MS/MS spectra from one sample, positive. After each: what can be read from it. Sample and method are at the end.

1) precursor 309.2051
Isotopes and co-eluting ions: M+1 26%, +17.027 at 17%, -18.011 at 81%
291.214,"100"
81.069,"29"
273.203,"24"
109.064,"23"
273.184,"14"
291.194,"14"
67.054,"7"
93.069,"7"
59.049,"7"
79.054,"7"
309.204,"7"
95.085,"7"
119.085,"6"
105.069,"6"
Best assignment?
Ion formula C18H29O4+; adduct and structure open. Some main peaks are unassigned, so the spectrum may be mixed. Observed at 2.0 min. Energy setting: 35.

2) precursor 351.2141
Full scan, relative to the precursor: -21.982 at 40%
351.213,"100" "C20H31O5+ precursor"
306.205,"4"
288.195,"4"
105.069,"3" "C8H9+"
67.054,"3" "C5H7+"
333.222,"3"
93.069,"3" "C7H9+"
333.259,"2"
90.055,"2"
81.069,"2" "C6H9+"
79.054,"2" "C6H7+"
334.200,"2"
204.137,"2"
69.070,"2" "C5H9+"
Identity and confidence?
Tentative composition C20H31O5+. A better scan would help confirm this. Estimated probability 0.80. Observed at 2.0 min. Energy setting: 35.

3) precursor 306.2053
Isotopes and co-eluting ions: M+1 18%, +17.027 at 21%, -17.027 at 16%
306.205,"100" "C18H28NO3+ precursor"
288.195,"84" "C18H26NO2+ loss of H2O"
288.231,"34"
260.200,"12" "C17H26NO+ loss of CH2O2"
131.072,"9" "C9H9N+•"
106.065,"9" "C7H8N+"
270.184,"8" "C18H24NO+ loss of 2 H2O"
260.236,"7"
120.080,"7" "C8H10N+"
146.096,"6" "C10H12N+"
134.096,"6" "C9H12N+"
132.080,"5" "C9H10N+"
172.111,"5" "C12H14N+"
130.065,"5" "C9H8N+"
Which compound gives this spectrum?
Ion C18H28NO3+, likely [M+H]+ of C18H27NO3; structure open. Estimated probability 0.88. Observed at 2.0 min. Energy setting: 35.

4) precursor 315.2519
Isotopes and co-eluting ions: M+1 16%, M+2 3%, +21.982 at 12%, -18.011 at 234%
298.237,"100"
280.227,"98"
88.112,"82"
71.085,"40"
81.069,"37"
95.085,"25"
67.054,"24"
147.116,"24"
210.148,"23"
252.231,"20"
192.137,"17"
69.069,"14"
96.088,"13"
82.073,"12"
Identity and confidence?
Ion formula C18H35O4+; adduct and structure open. This ion alone may not settle the call. Some main peaks are unassigned, so the spectrum may be mixed. Observed at 2.0 min. Energy setting: 35.

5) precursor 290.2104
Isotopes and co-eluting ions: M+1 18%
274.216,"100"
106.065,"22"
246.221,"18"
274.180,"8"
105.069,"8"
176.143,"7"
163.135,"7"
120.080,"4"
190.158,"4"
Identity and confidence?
Ion formula C18H28NO2+; adduct and structure open. Observed at 2.1 min. Energy setting: 35.

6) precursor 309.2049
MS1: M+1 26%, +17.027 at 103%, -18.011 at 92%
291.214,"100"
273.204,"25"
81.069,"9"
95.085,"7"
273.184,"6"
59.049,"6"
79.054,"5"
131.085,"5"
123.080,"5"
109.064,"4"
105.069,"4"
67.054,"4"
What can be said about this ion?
Ion formula C18H29O4+; adduct and structure open. Some main peaks are unassigned, so the spectrum may be mixed. Observed at 2.1 min. Energy setting: 35.

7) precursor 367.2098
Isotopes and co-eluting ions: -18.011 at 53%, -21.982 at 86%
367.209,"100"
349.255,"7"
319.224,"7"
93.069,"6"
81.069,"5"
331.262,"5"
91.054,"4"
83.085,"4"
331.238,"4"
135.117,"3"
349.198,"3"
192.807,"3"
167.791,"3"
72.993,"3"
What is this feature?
Tentative composition C20H31O6+. A better scan would help confirm this. Observed at 2.1 min. Energy setting: 35.

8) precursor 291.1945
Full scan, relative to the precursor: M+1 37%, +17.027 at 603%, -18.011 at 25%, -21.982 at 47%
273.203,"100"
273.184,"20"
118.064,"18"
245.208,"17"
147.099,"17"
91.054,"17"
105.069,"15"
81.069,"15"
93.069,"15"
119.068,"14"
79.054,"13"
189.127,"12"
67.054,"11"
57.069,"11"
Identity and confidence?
Ion formula C18H27O3+; adduct and structure open. Observed at 2.1 min. Energy setting: 35.

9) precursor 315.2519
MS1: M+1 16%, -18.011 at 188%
279.231,"100" "C18H31O2+ loss of 2 H2O"
81.069,"83" "C6H9+"
95.085,"73" "C7H11+"
67.054,"62" "C5H7+"
85.101,"26" "C6H13+"
109.101,"25" "C8H13+"
113.095,"23" "C7H13O+"
93.069,"21" "C7H9+"
149.132,"20" "C11H17+"
133.101,"20" "C10H13+"
261.220,"19" "C18H29O+ loss of 3 H2O"
123.116,"17" "C9H15+"
107.085,"15" "C8H11+"
69.069,"15" "C5H9+"
Annotation?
Ion C18H35O4+, likely [M+H]+ of C18H34O4; structure open. Class: Fatty Acyls. Estimated probability 0.93. Observed at 2.1 min. Energy setting: 35.

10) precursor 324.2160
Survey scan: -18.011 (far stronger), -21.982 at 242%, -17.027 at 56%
90.054,"100" "C3H8NO2+"
306.205,"73" "C18H28NO3+ loss of H2O"
324.215,"66" "C18H30NO4+ precursor"
306.225,"62"
288.195,"53" "C18H26NO2+ loss of 2 H2O"
81.070,"41" "C6H9+"
67.054,"38" "C5H7+"
95.085,"37" "C7H11+"
306.243,"19"
79.054,"17" "C6H7+"
109.101,"17" "C8H13+"
278.247,"17"
93.069,"16" "C7H9+"
133.101,"15" "C10H13+"
What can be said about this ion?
Ion C18H30NO4+, likely [M+H]+ of C18H29NO4; structure open. Estimated probability 0.81. Observed at 2.1 min. Energy setting: 35.
Possible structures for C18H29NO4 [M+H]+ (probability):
CCCCCC(O)C=Cc1ocnc1CCCCCCC(=O)O (0.11)
none of these (0.89)

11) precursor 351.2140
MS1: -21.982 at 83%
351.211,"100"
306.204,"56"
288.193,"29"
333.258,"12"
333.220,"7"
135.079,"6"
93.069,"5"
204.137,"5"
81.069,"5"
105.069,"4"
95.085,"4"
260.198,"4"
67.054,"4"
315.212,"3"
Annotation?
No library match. No formula scored well. Observed at 2.1 min. Energy setting: 35.

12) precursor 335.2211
281.237,"100"
81.069,"62" "C6H9+"
67.054,"47" "C5H7+"
95.085,"42" "C7H11+"
279.231,"30" "C18H31O2+ loss of C2O2"
82.073,"24"
109.101,"22" "C8H13+"
96.088,"18"
263.227,"16"
69.069,"16" "C5H9+"
68.057,"15"
79.054,"14" "C6H7+"
93.070,"12" "C7H9+"
85.101,"12" "C6H13+"
What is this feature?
Ion formula C20H31O4+; adduct and structure open. Estimated probability 1.00. The spectrum may be mixed. Observed at 2.1 min. Energy setting: 35.
Possible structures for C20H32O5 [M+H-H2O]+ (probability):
Prostaglandin H2, CCCCCC(O)C=CC1C2CC(OO2)C1CC=CCCCC(=O)O (0.30)
PGI2, CCCCCC(O)C=CC1C(O)CC2OC(=CCCCC(=O)O)CC21 (0.18)
Thromboxane A2, CCCCCC(O)C=CC1OC2CC(O2)C1CC=CCCCC(=O)O (0.06)
none of these (0.46)

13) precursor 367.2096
367.209,"100" "C20H31O6+ precursor"
349.254,"16"
81.070,"10" "C6H9+"
109.101,"9" "C8H13+"
349.218,"7"
93.069,"6" "C7H9+"
121.064,"6" "C8H9O+"
107.085,"5" "C8H11+"
79.054,"5" "C6H7+"
104.085,"5"
105.070,"5" "C8H9+"
322.273,"4"
121.101,"4" "C9H13+"
106.926,"4"
Identity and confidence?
Tentative composition C20H31O6+. A better scan would help confirm this. Estimated probability 0.75. Observed at 2.2 min. Energy setting: 35.
Possible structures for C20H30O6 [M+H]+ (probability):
O=C1C2OC3(CCCCCC3)OC2COC12COC1(CCCCCC1)O2 (0.22)
none of these (0.78)

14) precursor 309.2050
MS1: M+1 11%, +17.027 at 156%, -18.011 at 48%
291.213,"100"
81.069,"91" "C6H9+"
93.069,"70" "C7H9+"
273.184,"68" "C18H25O2+ loss of 2 H2O"
79.054,"63" "C6H7+"
147.116,"59" "C11H15+"
291.195,"58" "C18H27O3+ loss of H2O"
105.069,"55" "C8H9+"
91.054,"46" "C7H7+"
273.204,"46"
107.085,"45" "C8H11+"
119.085,"45" "C9H11+"
131.085,"44" "C10H11+"
67.054,"42" "C5H7+"
Annotation?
Ion formula C18H29O4+; adduct and structure open. Estimated probability 0.98. Observed at 2.2 min. Energy setting: 35.

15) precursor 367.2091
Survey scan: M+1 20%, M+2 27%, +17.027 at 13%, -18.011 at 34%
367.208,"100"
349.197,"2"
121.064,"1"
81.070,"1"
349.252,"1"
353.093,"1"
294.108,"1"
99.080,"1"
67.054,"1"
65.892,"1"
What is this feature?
Tentative composition C20H31O6+. A better scan would help confirm this. Observed at 2.2 min. Energy setting: 35.

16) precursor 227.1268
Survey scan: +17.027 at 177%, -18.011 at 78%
100.112,"100"
55.054,"98" "C4H7+"
67.054,"95" "C5H7+"
181.122,"86" "C11H17O2+ loss of CH2O2"
93.069,"82" "C7H9+"
191.106,"70" "C12H15O2+ loss of 2 H2O"
83.049,"66" "C5H7O+"
83.085,"64" "C6H11+"
55.018,"64" "C3H3O+"
121.101,"63" "C9H13+"
111.080,"58" "C7H11O+"
163.111,"55" "C11H15O+ loss of CH2O2 + H2O"
111.044,"53" "C6H7O2+"
79.054,"52" "C6H7+"
Identity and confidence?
Ion formula C12H19O4+; adduct and structure open. Estimated probability 0.99. Observed at 2.2 min. Energy setting: 35.
Possible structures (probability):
4-Oxododecanedioic acid, O=C(O)CCCCCCCC(=O)CCC(=O)O as [M+H-H2O]+ (0.30)
7-(2,5-dioxocyclopentyl)heptanoic acid, O=C(O)CCCCCCC1C(=O)CCC1=O as [M+H]+ (0.03)
none of these (0.67)

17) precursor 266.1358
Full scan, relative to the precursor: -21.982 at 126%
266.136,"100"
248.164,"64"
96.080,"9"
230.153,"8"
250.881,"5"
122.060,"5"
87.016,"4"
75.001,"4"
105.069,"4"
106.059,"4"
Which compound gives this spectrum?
Ion formula C12H21NNaO4+; adduct and structure open. This ion alone may not settle the call. Observed at 2.2 min. Energy setting: 35.

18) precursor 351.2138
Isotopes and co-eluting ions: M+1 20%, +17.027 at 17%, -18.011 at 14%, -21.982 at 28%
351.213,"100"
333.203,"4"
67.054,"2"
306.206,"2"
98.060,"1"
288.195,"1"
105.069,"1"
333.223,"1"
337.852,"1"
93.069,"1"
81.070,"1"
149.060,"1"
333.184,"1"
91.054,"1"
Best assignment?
Tentative composition C18H32NaO5+. This ion alone may not settle the call. Observed at 2.2 min. Energy setting: 35.

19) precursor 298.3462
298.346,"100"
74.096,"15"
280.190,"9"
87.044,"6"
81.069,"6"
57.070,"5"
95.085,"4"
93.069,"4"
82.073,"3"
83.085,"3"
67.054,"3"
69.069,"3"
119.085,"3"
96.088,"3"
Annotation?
Ion formula C20H44N+; adduct and structure open. The spectrum may be mixed. Observed at 2.3 min. Energy setting: 35.

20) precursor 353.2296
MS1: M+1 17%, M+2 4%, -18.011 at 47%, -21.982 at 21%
353.229,"100" "C20H33O5+ precursor"
335.218,"9"
81.069,"3" "C6H9+"
317.209,"3" "C20H29O3+ loss of 2 H2O"
299.199,"2" "C20H27O2+ loss of 3 H2O"
79.054,"2" "C6H7+"
105.069,"2" "C8H9+"
137.059,"2" "C8H9O2+"
147.080,"2" "C10H11O+"
67.054,"2" "C5H7+"
91.054,"2" "C7H7+"
335.197,"1"
155.069,"1" "C8H11O3+"
95.085,"1" "C7H11+"
Identity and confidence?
Tentative composition C20H33O5+. This ion alone may not settle the call. Estimated probability 0.79. Observed at 2.3 min. Energy setting: 35.

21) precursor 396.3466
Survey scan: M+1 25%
396.346,"100" "C24H46NO3+ precursor"
128.143,"34" "C8H18N+"
100.111,"23" "C6H14N+"
142.158,"21" "C9H20N+"
114.127,"5" "C7H16N+"
69.069,"4" "C5H9+"
172.132,"3" "C9H18NO2+"
154.122,"3" "C9H16NO+"
210.221,"3" "C14H28N+"
83.085,"2" "C6H11+"
378.225,"2"
254.211,"2" "C15H28NO2+"
Annotation?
Ion C24H46NO3+, likely [M+H]+ of C24H45NO3; structure open. A better scan would help confirm this. Estimated probability 0.79. Observed at 2.3 min. Energy setting: 35.
Possible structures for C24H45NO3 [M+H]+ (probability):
4-[(hexadecanoylamino)methyl]cyclohexane-1-carboxylic acid, CCCCCCCCCCCCCCCC(=O)NCC1CCC(C(=O)O)CC1 (0.19)
none of these (0.81)

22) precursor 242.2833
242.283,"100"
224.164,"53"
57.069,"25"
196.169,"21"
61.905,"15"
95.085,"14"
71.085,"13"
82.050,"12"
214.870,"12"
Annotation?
Ion formula C16H36N+; adduct and structure open. Observed at 2.3 min. Energy setting: 35.

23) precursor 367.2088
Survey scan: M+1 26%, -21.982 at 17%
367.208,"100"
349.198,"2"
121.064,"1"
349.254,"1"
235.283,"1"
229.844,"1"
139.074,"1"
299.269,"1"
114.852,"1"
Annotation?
Tentative composition C18H32NaO6+. A better scan would help confirm this. Observed at 2.3 min. Energy setting: 35.

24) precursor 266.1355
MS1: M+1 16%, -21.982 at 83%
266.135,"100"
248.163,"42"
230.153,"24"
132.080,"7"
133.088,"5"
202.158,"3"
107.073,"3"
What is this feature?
Ion formula C12H21NNaO4+; adduct and structure open. This ion alone may not settle the call. Observed at 2.3 min. Energy setting: 35.

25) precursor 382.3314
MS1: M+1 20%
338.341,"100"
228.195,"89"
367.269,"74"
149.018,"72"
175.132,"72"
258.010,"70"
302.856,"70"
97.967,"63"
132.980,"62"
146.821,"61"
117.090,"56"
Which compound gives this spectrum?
Tentative composition C23H44NO3+. A better scan would help confirm this. Some main peaks are unassigned, so the spectrum may be mixed. Observed at 2.3 min. Energy setting: 35.

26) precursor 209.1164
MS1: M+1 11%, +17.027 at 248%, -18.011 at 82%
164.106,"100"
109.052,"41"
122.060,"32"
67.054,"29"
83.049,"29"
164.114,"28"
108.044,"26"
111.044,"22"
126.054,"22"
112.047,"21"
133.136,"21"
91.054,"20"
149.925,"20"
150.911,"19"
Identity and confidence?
Ion formula C12H17O3+; adduct and structure open. This ion alone may not settle the call. Some main peaks are unassigned, so the spectrum may be mixed. Observed at 2.3 min. Energy setting: 35.

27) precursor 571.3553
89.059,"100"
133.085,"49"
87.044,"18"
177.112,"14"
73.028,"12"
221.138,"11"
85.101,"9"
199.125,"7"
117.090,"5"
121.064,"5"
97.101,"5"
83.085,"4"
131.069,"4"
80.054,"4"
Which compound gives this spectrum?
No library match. No formula scored well. Observed at 2.4 min. Energy setting: 35.

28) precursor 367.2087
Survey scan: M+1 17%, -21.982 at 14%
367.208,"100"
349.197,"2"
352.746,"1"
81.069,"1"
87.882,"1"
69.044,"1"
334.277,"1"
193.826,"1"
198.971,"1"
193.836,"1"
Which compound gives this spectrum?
Tentative composition C18H32NaO6+. A better scan would help confirm this. Observed at 2.4 min. Energy setting: 35.

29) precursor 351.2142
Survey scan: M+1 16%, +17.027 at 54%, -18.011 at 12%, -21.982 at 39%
351.214,"100" "C20H31O5+ precursor"
333.202,"13"
205.158,"10" "C14H21O+"
333.260,"7"
179.143,"6" "C12H19O+"
333.222,"6"
81.070,"5" "C6H9+"
119.085,"5" "C9H11+"
315.193,"4" "C20H27O3+ loss of 2 H2O"
121.064,"4" "C8H9O+"
281.221,"4"
129.054,"3" "C6H9O3+"
301.716,"3"
300.674,"3"
What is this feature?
Ion formula C20H31O5+; adduct and structure open. A better scan would help confirm this. Estimated probability 0.91. Observed at 2.4 min. Energy setting: 35.

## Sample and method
Species: Homo sapiens
Instrument: Obitrap ID-X Tribrid
Study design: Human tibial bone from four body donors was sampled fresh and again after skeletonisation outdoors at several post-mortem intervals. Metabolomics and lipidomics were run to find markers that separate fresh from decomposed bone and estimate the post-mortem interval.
Sample metadata: method: HILIC, positive ESI, metabolomics; time: 872 days post-mortem; clinical group: deceased body donor; decomposition stage: Skeletonised; material: tibial bone
Dataset: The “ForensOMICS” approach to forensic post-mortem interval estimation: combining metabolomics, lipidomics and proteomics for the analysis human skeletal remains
